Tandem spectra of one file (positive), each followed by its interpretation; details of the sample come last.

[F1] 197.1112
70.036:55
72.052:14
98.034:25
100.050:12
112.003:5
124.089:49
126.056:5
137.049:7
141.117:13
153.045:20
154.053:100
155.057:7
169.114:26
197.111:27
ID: Small ions: 100.050 C3H6N3O+. No confident formula. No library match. Retention time: 1.6 min.

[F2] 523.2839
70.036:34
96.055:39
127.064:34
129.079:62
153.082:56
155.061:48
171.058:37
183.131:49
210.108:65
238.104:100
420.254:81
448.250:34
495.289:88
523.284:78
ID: Mass differences fit CO to 495.289, C2H5NO2 to 448.250. No confident formula. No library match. Retention time: 2.4 min.

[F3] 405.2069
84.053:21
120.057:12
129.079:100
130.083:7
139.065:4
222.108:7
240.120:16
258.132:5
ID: Reads as magnesium adduct ion (MgC14H34N2O8Na+). Estimated probability 0.58. Retention time: 1.9 min.

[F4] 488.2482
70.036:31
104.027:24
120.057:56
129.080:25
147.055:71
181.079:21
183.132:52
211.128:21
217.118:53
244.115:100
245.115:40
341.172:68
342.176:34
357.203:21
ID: No confident formula. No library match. Retention time: 1.9 min.

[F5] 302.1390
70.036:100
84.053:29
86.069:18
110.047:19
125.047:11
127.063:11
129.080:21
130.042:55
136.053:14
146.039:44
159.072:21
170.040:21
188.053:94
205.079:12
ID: No confident formula. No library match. Retention time: 1.7 min.

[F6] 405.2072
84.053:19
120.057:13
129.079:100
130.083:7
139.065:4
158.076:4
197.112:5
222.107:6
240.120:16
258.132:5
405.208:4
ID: Reads as magnesium adduct ion (MgC14H34N2O8Na+). Estimated probability 0.58. Retention time: 1.7 min.

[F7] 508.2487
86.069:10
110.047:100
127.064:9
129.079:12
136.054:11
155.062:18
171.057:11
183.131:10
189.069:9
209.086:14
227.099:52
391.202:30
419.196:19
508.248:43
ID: No confident formula. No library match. Retention time: 1.9 min.

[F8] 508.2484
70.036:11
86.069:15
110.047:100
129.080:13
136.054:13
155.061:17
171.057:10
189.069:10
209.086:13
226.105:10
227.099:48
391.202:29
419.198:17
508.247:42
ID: Small ions: 155.061 C10H7N2+. No confident formula. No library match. Retention time: 1.9 min.

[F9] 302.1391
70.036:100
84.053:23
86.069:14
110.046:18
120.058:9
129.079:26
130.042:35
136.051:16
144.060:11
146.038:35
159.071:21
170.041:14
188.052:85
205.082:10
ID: No confident formula. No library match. Retention time: 1.6 min.

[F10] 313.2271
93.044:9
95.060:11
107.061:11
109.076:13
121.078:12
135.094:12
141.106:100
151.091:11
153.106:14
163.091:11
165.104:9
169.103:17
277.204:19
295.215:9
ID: Small ions: 109.076 C6H9N2+, 107.061 C6H7N2+. No confident formula. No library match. Retention time: 4.1 min.

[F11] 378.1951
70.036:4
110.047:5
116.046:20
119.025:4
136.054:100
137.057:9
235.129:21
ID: Reads as magnesium adduct ion (MgC11H31N4O7Na+). Estimated probability 0.76. Retention time: 1.6 min.

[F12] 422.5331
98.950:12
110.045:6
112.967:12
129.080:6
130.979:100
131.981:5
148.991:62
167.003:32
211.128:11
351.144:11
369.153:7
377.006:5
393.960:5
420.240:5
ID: Reads as inorganic or metal-containing ion. Estimated probability 0.80. Retention time: 4.2 min.

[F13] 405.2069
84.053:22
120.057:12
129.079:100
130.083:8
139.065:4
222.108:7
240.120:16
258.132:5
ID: Reads as magnesium adduct ion (MgC14H34N2O8Na+). Estimated probability 0.58. Retention time: 2.0 min.

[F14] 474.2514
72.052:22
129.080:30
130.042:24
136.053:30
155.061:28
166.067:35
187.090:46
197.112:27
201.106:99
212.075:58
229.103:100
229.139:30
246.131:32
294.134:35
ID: Small ions: 155.061 C10H7N2+. No confident formula. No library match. Retention time: 1.7 min.

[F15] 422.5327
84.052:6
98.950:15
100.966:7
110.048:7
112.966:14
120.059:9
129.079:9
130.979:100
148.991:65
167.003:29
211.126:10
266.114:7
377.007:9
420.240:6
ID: Reads as inorganic or metal-containing ion. Estimated probability 0.80. Retention time: 4.1 min.

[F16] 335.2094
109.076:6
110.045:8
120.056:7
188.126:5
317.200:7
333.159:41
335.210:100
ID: Small ions: 109.076 C6H9N2+. No confident formula. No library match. Retention time: 4.3 min.

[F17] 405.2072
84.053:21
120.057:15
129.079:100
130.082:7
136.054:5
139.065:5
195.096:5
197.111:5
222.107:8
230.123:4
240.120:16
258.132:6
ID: No confident formula. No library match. Retention time: 1.8 min.

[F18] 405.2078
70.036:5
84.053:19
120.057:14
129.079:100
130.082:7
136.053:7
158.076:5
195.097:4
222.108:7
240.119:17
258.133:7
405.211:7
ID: Reads as magnesium adduct ion (MgC14H34N2O8Na+). Estimated probability 0.58. Retention time: 1.7 min.

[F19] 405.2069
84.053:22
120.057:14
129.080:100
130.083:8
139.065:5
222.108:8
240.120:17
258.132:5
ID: Reads as magnesium adduct ion (MgC14H34N2O8Na+). Estimated probability 0.58. Retention time: 2.0 min.

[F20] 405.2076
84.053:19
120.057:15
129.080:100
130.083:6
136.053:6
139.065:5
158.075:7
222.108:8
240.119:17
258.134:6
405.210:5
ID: Reads as magnesium adduct ion (MgC14H34N2O8Na+). Estimated probability 0.58. Retention time: 1.7 min.

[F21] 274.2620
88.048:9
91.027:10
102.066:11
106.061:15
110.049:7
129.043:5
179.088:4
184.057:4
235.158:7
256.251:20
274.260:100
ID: Mass differences fit H2O to 256.251. Small ions: 102.066 C3H8N3O+. No confident formula. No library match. Retention time: 4.3 min.

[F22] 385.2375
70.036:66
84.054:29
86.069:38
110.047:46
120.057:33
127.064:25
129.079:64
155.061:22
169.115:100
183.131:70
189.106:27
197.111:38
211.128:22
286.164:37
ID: No confident formula. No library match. Retention time: 2.2 min.

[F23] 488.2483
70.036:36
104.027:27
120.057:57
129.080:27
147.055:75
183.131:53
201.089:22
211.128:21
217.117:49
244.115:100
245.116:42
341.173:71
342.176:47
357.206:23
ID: No confident formula. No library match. Retention time: 1.9 min.

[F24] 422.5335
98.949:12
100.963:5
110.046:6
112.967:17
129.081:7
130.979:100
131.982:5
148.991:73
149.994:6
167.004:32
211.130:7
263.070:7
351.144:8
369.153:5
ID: Reads as inorganic or metal-containing ion. Estimated probability 0.80. Retention time: 4.3 min.

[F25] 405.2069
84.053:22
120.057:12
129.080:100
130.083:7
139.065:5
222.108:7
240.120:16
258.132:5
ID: Reads as magnesium adduct ion (MgC14H34N2O8Na+). Estimated probability 0.58. Retention time: 2.0 min.

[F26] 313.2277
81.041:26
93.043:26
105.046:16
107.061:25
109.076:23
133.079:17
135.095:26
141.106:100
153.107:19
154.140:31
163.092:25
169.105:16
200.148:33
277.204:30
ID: Small ions: 109.076 C6H9N2+, 107.061 C6H7N2+. No confident formula. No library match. Retention time: 4.1 min.

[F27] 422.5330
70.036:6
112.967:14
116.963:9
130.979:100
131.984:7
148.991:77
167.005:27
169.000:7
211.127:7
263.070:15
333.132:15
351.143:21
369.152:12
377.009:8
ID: Reads as inorganic or metal-containing ion. A better scan would help confirm this. Estimated probability 0.78. Retention time: 4.3 min.

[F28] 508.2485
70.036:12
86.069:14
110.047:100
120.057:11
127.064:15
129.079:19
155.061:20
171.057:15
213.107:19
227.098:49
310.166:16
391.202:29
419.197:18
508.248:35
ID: Small ions: 155.061 C10H7N2+. No confident formula. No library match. Retention time: 2.2 min.

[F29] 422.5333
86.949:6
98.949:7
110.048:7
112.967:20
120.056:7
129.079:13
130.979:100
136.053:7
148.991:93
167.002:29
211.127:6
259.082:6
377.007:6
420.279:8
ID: Reads as inorganic or metal-containing ion. Estimated probability 0.80. Retention time: 4.2 min.

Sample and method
Species: Staphylococcus sp.
Acquired on: impact HD
Medium: TSB
Setting: human skin isolate
Material: culture extract of skin isolate
Extract: SPE HLB, 100% MeOH elution
Data set: Human Skin Microbiome Isolates
